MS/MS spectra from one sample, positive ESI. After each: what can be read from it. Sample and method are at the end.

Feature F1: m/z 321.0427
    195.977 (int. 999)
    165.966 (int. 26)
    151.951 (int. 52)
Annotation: Reads as inorganic or metal-containing ion. (p = 0.65).

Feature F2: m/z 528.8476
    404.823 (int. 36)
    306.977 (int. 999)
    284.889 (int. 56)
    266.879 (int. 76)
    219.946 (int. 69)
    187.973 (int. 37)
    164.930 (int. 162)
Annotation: Reads as inorganic or metal-containing ion. (p = 0.65).

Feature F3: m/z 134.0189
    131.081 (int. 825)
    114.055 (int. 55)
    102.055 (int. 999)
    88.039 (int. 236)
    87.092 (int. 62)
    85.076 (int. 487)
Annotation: Unassigned.

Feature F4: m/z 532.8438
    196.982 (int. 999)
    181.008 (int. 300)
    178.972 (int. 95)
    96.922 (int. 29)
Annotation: Reads as inorganic or metal-containing ion. (p = 0.65).

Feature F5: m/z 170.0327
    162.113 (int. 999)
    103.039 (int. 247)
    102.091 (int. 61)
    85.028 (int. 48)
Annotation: Composition C4H9KN3O2+; not identified further. This ion alone may not settle the call. Some main peaks are unassigned, so the spectrum may be mixed.

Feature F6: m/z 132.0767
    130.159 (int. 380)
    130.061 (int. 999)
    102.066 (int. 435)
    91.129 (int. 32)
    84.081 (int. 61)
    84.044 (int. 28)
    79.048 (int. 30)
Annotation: Ion C4H10N3O2+, likely [M+H]+ of C4H9N3O2; structure open.

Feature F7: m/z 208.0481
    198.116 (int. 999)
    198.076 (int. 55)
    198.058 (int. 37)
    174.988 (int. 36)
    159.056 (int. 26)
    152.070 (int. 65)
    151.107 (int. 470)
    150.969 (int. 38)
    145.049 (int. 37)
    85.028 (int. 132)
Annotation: By mass alone: 85.028 C4H5O2+.

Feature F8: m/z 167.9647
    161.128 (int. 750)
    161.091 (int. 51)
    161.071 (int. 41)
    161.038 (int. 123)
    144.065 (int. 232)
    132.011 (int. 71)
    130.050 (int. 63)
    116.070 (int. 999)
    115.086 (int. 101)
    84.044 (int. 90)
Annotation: Unknown.

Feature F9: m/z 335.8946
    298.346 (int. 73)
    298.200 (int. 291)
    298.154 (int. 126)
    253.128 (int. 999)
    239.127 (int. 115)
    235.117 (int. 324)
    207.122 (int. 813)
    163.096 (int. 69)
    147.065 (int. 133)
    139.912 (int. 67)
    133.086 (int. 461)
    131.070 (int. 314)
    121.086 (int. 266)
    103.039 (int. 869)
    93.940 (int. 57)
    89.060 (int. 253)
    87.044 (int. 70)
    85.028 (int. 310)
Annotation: By mass alone: 121.086 C5H13O3+, 103.039 C4H7O3+, 89.060 C4H9O2+, 87.044 C4H7O2+, 85.028 C4H5O2+.

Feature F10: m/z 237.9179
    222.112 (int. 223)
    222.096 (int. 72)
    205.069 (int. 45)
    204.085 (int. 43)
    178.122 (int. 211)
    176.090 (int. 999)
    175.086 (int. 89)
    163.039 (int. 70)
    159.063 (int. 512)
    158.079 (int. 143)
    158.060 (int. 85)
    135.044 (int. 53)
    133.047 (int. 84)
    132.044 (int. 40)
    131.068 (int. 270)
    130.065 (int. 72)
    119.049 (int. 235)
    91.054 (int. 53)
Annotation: No confident match or formula.

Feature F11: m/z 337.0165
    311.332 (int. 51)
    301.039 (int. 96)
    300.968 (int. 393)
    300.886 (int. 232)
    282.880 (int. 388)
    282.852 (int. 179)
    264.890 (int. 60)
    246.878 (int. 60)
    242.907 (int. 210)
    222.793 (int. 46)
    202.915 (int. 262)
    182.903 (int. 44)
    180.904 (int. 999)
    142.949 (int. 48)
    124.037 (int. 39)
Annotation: Reads as inorganic or metal-containing ion. (p = 0.65).

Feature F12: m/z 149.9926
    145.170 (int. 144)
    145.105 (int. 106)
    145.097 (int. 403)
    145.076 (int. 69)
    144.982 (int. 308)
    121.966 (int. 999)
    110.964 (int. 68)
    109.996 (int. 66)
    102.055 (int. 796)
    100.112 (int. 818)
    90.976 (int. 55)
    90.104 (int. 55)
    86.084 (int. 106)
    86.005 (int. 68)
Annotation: No confident match or formula.

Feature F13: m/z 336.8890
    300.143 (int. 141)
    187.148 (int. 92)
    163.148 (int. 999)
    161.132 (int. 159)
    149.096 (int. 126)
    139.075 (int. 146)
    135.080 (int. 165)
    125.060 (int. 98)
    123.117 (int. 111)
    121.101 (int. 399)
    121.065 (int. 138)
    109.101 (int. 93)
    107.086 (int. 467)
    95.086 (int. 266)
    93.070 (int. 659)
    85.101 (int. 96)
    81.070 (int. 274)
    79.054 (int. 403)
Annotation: By mass alone: 123.117 C9H15+, 121.101 C9H13+, 109.101 C8H13+, 107.086 C8H11+, 95.086 C7H11+, 93.070 C7H9+, 85.101 C6H13+, 81.070 C6H9+, 79.054 C6H7+.

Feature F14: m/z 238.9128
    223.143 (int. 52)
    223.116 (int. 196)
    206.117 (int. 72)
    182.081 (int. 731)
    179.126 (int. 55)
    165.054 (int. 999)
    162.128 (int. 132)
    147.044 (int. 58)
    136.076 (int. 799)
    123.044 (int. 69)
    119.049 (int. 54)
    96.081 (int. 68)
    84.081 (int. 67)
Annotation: Not annotated.

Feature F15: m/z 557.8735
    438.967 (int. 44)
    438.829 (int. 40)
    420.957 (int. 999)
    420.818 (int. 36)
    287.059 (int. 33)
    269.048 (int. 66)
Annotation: Reads as inorganic or metal-containing ion. (p = 0.65).

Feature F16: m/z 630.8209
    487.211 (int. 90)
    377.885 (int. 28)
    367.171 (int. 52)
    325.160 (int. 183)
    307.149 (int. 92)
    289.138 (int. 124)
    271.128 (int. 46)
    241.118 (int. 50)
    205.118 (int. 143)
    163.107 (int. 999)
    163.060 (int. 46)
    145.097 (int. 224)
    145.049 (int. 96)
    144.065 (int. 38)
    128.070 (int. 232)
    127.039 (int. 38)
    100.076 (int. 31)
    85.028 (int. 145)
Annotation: By mass alone: 163.107 C6H15N2O3+, 145.097 C6H13N2O2+, 85.028 C4H5O2+.

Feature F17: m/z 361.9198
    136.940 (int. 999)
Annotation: Reads as inorganic or metal-containing ion. (p = 0.65).

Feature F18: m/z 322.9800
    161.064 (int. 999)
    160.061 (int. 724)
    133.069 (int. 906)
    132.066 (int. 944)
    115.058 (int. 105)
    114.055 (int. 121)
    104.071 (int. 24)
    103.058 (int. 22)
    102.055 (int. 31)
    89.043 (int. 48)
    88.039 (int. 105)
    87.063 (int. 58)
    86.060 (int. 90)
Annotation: By mass alone: 114.055 C5H8NO2+, 88.039 C3H6NO2+, 86.060 C4H8NO+.

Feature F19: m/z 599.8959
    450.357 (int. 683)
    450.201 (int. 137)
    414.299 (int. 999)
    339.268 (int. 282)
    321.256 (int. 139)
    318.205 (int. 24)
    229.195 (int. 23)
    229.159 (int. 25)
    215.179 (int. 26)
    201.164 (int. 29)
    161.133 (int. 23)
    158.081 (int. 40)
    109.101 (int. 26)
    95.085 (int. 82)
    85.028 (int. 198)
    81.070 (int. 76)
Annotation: By mass alone: 95.085 C7H11+, 85.028 C4H5O2+, 81.070 C6H9+.

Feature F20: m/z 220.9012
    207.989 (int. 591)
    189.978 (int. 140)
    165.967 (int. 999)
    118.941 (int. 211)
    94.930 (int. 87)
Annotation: Reads as inorganic or metal-containing ion. (p = 0.65).

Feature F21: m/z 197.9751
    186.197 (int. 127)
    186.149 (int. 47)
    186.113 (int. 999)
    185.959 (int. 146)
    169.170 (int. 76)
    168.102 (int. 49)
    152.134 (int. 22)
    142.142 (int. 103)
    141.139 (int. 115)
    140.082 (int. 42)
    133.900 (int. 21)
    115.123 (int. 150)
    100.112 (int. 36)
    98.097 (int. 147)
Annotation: No confident match or formula.

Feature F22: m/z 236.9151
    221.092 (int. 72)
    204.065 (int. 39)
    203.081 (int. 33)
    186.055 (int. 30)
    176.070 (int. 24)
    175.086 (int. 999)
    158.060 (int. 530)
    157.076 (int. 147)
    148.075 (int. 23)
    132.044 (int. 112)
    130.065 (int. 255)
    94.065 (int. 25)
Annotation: No annotation.

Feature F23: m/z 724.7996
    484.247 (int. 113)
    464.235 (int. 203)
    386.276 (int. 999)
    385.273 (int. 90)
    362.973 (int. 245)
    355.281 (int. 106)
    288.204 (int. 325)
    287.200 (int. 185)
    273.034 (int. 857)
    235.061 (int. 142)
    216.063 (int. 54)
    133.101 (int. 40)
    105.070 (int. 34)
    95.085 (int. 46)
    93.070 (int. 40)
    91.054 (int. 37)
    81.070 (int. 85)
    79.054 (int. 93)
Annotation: By mass alone: 81.070 C6H9+, 79.054 C6H7+.

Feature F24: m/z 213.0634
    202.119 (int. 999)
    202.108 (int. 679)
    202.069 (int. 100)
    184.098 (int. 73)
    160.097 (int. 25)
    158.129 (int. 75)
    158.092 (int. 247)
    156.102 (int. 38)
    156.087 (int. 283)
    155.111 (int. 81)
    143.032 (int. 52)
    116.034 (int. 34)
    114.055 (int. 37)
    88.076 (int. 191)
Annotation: By mass alone: 88.076 C4H10NO+.

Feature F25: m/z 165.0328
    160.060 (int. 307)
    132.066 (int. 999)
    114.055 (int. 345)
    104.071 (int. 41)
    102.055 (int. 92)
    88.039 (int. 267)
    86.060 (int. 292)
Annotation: By mass alone: 102.055 C4H8NO2+, 88.039 C3H6NO2+, 86.060 C4H8NO+.
